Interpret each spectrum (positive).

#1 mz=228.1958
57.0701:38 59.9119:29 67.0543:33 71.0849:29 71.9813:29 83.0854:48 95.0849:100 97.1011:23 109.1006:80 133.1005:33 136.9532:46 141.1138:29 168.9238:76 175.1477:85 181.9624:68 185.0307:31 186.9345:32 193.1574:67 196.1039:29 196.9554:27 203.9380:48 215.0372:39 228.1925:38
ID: Ion formula C13H26NO2+; adduct and structure open. The spectrum may be mixed. RT = 996 s Collision energy 32.

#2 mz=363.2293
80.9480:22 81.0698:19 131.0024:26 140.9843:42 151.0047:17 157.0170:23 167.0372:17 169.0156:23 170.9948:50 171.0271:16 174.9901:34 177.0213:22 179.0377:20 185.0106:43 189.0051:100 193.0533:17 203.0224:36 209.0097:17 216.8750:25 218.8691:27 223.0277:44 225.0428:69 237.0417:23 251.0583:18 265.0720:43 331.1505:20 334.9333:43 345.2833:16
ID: By mass alone: 81.0698 C6H9+. No confident formula. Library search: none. The spectrum may be mixed. RT = 998 s Collision energy 32.

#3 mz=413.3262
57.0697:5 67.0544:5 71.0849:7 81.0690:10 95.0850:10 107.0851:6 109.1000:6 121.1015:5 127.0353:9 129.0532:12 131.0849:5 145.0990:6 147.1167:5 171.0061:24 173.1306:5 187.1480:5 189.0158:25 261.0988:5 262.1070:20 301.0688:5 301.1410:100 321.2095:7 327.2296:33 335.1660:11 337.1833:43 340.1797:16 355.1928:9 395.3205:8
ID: Ion formula probably C24H45O5+. The spectrum may be mixed. RT = 999 s Collision energy 32.

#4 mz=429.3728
57.0702:35[C4H9+] 69.0341:14[C4H5O+] 69.0703:18[C5H9+] 71.0855:32[C5H11+] 81.0696:23[C6H9+] 85.1014:22[C6H13+] 95.0852:38[C7H11+] 97.1014:13[C7H13+] 109.1010:27[C8H13+] 123.1179:12[C9H15+] 127.0385:20 163.0289:15 163.1134:16 165.0915:100[C10H13O2+] 201.1268:11[C14H17O+] 205.1237:15 243.8528:12 267.2688:22[C18H35O+] 359.0269:22 411.3267:48
ID: Ion formula probably C29H49O2+. RT = 1003 s Collision energy 32.

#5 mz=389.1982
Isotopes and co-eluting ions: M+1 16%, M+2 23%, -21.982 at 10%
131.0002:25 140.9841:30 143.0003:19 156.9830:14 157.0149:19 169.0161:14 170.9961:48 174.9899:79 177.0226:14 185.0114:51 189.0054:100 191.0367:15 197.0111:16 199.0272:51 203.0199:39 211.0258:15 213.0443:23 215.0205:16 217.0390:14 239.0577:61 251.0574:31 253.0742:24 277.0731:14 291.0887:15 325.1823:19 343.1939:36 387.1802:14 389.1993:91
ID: Likely metal adduct ion. RT = 1004 s Collision energy 32.

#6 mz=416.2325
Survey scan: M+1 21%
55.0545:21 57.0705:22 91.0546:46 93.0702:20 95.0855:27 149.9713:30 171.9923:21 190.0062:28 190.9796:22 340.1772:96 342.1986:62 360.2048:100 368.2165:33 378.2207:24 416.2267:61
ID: By mass alone: 95.0855 C7H11+, 93.0702 C7H9+, 91.0546 C7H7+, 57.0705 C4H9+, 55.0545 C4H7+. Possible markers: 91.0546 (benzyl or tropylium). No confident formula. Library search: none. RT = 1004 s Collision energy 32.

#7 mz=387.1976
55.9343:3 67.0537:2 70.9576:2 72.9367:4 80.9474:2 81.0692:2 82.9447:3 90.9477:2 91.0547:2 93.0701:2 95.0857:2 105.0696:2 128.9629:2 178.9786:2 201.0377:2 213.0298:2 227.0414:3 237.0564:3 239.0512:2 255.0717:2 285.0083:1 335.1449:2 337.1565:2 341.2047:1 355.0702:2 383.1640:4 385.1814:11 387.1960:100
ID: By mass alone: 105.0696 C8H9+, 95.0857 C7H11+, 93.0701 C7H9+, 91.0547 C7H7+. Possible markers: 91.0547 (benzyl or tropylium). No confident formula. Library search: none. The spectrum may be mixed. RT = 1004 s Collision energy 32.

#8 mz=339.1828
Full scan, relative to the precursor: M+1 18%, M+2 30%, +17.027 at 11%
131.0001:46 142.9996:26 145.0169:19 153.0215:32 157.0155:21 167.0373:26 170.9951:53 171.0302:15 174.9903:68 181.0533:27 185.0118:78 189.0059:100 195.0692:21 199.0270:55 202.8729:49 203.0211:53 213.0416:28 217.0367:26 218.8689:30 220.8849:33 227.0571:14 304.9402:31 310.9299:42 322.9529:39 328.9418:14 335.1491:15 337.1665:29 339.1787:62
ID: Probably not a sample metabolite as such: nickel adduct ion, NiC18H33O2+. RT = 1005 s Collision energy 32.

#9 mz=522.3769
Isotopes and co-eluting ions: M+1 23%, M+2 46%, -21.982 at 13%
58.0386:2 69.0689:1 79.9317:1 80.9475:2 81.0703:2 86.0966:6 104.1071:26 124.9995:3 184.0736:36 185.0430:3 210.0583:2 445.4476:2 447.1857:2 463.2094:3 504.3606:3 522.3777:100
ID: By mass alone: 104.1071 C5H14NO+, 86.0966 C5H12N+, 81.0703 C6H9+. Possible markers: 104.1071 (choline). No confident formula. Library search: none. RT = 1005 s Collision energy 32.

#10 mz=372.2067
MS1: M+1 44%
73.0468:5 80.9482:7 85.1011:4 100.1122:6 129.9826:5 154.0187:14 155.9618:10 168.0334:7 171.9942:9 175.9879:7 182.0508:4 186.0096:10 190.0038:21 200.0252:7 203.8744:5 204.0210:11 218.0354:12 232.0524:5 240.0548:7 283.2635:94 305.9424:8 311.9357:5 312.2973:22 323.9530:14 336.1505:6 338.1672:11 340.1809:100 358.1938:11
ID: Precursor loses CH4O to 340.1809. By mass alone: 100.1122 C6H14N+. No confident formula. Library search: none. RT = 1006 s Collision energy 32.

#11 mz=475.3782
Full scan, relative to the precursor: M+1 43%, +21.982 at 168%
55.0545:4[C4H7+] 57.0703:4[C4H9+] 69.0702:7[C5H9+] 81.0698:8[C6H9+] 83.0855:4[C6H11+] 93.0705:7[C7H9+] 95.0855:9[C7H11+] 105.0709:5[C8H9+] 107.0493:8[C7H7O+] 107.0863:5[C8H11+] 109.1021:6[C8H13+] 119.0857:7[C9H11+] 131.0863:4[C10H11+] 133.1021:5[C10H13+] 135.1176:4[C10H15+] 145.1014:4[C11H13+] 147.1183:4 149.0607:6[C9H9O2+] 149.1332:3[C11H17+] 161.1324:3[C12H17+] 189.1646:3[C14H21+] 341.2446:4 361.3133:3 415.3586:4[C28H47O2+ (loss of C2H4O2)] 421.3487:4 439.3553:17 457.3656:16 475.3790:100[C30H51O4+ precursor]
ID: Ion formula C30H51O4+; adduct and structure open. RT = 1007 s Collision energy 32.

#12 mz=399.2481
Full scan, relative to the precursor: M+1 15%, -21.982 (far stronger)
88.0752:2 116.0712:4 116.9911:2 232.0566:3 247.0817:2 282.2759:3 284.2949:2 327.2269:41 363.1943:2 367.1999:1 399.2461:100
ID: By mass alone: 116.0712 C5H10NO2+, 88.0752 C4H10NO+. No confident formula. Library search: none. RT = 1010 s Collision energy 32.

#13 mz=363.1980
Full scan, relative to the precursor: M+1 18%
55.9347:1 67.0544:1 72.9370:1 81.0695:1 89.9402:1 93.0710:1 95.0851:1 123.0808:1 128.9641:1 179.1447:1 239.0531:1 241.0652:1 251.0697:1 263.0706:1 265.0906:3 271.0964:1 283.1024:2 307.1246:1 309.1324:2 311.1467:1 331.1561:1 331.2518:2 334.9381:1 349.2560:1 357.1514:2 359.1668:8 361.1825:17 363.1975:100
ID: By mass alone: 123.0808 C8H11O+, 95.0851 C7H11+, 81.0695 C6H9+. No confident formula. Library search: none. RT = 1010 s Collision energy 32.

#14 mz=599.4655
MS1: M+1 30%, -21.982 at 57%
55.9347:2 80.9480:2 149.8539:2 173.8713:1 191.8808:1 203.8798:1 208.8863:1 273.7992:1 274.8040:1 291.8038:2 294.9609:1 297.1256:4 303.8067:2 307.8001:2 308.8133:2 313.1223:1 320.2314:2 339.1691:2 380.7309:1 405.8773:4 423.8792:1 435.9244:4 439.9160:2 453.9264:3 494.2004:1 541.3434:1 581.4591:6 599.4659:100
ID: Ion formula C36H64NaO5+; adduct and structure open. This ion alone may not settle the call. RT = 1010 s Collision energy 32.

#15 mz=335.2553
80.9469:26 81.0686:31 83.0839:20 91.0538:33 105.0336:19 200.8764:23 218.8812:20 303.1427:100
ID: Ion formula C16H35N2O5+; adduct and structure open. Possibly formed in the source. The spectrum may be mixed. RT = 1012 s Collision energy 32.

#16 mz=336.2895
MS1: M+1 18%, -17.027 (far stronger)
67.0545:53[C5H7+] 69.0702:31[C5H9+] 79.0541:37[C6H7+] 81.0701:94[C6H9+] 91.0542:42[C7H7+] 93.0697:81[C7H9+] 95.0855:88[C7H11+] 105.0702:42[C8H9+] 107.0857:63[C8H11+] 109.1009:36[C8H13+] 119.0858:60[C9H11+] 121.1012:100[C9H13+] 131.0853:33[C10H11+] 133.1014:64[C10H13+] 135.1171:62[C10H15+] 147.1171:38[C11H15+] 149.0949:28 161.1314:37 171.1166:37[C13H15+] 175.1107:28 202.8739:39 203.1783:28 218.8661:66 220.8857:36 245.2275:34[C18H29+ (loss of C3H9NO2)] 269.2239:29 290.9648:30 308.9808:31
ID: Tentatively the lipid FA 20:4 methyl ester (C21H34O2, [M+NH4]+). RT = 1014 s Collision energy 32.

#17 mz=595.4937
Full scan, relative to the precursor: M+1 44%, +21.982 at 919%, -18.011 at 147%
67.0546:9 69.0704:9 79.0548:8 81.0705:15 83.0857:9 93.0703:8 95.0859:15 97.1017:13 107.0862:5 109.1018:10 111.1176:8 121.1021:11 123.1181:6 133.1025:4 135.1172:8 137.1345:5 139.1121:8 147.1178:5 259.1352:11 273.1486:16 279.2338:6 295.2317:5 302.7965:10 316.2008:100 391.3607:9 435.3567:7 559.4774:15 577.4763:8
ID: Ion formula probably C36H67O6+. This ion alone may not settle the call. RT = 1015 s Collision energy 32.

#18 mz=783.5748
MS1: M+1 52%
80.9477:5 184.0746:10 393.1888:8[C19H30NaO7+] 393.2975:100[C22H42NaO4+] 413.2652:43[C24H38NaO4+] 424.8726:6
ID: Ion C46H80NaO8+, likely [M+Na]+ of C46H80O8; structure open. RT = 1015 s Collision energy 32.

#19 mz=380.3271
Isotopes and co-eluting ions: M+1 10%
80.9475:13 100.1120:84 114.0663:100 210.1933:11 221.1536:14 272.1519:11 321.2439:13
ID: Ranked ion formulas (unconfirmed): C22H42N3O2+ 0.72. If right, neutral C22H41N3O2, [M+H]+. Assuming C22H42N3O2+: assigned ions: 221.1536 C14H21O2+, 114.0663 C4H8N3O+, 100.1120 C6H14N+. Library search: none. RT = 1018 s Collision energy 32.

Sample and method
Source: Homo sapiens
MS platform: Thermo Q Exactive HF-X Orbitrap
Material: NIST SRM 1950 blood plasma
Run type: standard
Run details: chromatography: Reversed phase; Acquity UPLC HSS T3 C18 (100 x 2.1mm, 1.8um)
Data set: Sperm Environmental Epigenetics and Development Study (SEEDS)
